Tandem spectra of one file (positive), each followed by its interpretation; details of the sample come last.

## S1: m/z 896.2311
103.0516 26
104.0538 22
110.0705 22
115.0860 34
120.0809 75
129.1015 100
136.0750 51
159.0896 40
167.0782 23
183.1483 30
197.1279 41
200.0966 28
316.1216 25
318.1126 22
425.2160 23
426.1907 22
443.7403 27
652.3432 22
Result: Low-mass fragments fit 115.0860 C5H11N2O+. No confident formula. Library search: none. Eluted at 497 s.

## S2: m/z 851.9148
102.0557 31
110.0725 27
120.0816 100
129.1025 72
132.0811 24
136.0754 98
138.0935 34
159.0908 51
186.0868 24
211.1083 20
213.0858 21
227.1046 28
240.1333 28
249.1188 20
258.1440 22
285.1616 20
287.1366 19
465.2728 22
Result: Low-mass fragments fit 132.0811 C9H10N+, 102.0557 C4H8NO2+. No confident formula. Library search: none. Eluted at 480 s.

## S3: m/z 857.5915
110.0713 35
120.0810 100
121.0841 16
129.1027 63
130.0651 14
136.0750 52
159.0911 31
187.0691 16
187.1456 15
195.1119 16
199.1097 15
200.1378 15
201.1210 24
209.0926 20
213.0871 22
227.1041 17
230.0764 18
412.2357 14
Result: Low-mass fragments fit 130.0651 C9H8N+. No confident formula. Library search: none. Eluted at 460 s.

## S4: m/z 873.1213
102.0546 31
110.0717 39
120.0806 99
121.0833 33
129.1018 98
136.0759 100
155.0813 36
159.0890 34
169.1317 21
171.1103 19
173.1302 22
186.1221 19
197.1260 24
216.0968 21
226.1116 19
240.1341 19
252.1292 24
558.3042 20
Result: Low-mass fragments fit 102.0546 C4H8NO2+. No confident formula. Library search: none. Eluted at 459 s.

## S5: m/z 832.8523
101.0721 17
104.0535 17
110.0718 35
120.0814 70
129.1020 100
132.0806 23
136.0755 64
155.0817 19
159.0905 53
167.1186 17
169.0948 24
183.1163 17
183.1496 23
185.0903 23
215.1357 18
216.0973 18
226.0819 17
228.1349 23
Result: Low-mass fragments fit 167.1186 C9H15N2O+, 132.0806 C9H10N+. No confident formula. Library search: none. Eluted at 459 s.

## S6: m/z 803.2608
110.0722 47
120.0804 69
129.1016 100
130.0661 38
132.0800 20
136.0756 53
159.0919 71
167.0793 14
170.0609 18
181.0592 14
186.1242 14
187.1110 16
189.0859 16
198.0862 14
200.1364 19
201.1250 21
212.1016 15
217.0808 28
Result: No confident formula. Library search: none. Eluted at 473 s.

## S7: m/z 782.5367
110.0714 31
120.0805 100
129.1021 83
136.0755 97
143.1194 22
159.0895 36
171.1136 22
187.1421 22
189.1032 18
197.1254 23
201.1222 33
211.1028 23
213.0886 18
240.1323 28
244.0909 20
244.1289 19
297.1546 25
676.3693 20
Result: No confident formula. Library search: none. Eluted at 463 s.

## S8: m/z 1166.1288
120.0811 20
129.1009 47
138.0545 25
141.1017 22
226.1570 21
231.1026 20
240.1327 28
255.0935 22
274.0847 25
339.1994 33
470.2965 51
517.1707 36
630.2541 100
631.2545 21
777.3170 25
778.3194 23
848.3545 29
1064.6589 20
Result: No confident formula. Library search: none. Eluted at 474 s.

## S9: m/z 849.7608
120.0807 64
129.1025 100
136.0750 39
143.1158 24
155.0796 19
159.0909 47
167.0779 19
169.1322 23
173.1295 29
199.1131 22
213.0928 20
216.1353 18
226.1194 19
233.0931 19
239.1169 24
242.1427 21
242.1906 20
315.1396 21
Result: Low-mass fragments fit 159.0909 C10H11N2+. Often a marker: 159.0909 (tryptophan immonium); isomers are possible. No confident formula. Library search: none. Eluted at 465 s.

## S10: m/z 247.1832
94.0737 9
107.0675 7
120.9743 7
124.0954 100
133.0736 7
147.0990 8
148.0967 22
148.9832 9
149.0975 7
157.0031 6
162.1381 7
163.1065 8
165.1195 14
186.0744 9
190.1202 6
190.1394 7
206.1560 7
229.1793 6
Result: The ion at 124.0954 would be the monomer if this is a proton-bound dimer. No confident formula. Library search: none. Eluted at 811 s.

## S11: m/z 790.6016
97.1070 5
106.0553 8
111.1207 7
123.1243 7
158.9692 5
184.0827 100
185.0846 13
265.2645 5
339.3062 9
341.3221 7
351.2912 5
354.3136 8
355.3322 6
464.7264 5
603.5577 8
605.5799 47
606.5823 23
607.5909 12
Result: The ion is C43H85NO9P+. Eluted at 796 s.

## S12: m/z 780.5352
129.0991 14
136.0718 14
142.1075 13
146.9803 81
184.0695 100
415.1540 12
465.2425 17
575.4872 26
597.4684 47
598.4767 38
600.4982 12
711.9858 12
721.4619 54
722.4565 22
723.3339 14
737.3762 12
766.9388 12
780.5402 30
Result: Losses from the precursor: C3H9N to 721.4619. Low-mass fragments fit 142.1075 C5H12N5+. No confident formula. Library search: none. Eluted at 680 s.

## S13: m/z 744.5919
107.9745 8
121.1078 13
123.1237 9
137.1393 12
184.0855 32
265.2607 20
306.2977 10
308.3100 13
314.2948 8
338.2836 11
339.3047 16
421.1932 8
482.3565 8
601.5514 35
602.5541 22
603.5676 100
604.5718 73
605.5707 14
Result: Ion formula probably C42H83NO7P+. Eluted at 812 s.
Peaks:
- 339.3047 C25H39+
- 482.3565 C24H53NO6P+
- 601.5514 C40H73O3+
- 603.5676 C40H75O3+

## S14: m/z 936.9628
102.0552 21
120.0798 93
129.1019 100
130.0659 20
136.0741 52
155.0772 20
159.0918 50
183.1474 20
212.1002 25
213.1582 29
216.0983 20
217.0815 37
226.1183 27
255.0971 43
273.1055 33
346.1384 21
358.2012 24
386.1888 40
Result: Low-mass fragments fit 130.0659 C9H8N+, 102.0552 C4H8NO2+. Often a marker: 130.0659 (indole methylene); isomers are possible. No confident formula. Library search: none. Eluted at 475 s.

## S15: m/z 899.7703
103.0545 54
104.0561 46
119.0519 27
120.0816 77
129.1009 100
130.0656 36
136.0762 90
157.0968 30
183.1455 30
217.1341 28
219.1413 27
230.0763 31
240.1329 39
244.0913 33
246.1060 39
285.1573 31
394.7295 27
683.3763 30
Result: Low-mass fragments fit 136.0762 C8H10NO+, 130.0656 C9H8N+, 103.0545 C8H7+. Often a marker: 136.0762 (tyrosine immonium), 130.0656 (indole methylene); isomers are possible. No confident formula. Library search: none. Eluted at 463 s.

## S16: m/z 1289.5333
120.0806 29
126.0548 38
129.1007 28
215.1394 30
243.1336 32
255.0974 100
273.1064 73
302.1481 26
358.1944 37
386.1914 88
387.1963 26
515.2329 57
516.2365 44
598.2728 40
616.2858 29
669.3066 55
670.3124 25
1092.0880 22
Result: No confident formula. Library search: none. Eluted at 466 s.

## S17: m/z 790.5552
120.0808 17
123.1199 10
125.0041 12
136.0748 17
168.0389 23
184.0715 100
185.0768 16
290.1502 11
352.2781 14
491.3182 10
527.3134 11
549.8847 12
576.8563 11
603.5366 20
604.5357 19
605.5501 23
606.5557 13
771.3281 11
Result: Ion formula probably C42H81NO10P+. Likely class: Glycerophospholipids. Estimated probability 0.79. Eluted at 673 s.
Peaks:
- 136.0748 C8H10NO+
- 184.0715 C5H15NO4P+
- 290.1502 C13H25NO4P+
- 603.5366 C39H71O4+
- 605.5501 C39H73O4+
- 606.5557 C35H77NO4P+

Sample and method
Species: Homo sapiens
MS platform: maXis
Run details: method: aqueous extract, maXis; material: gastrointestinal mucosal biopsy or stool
Study: Human dataset
Keywords: Human, Gastrointestinal tract
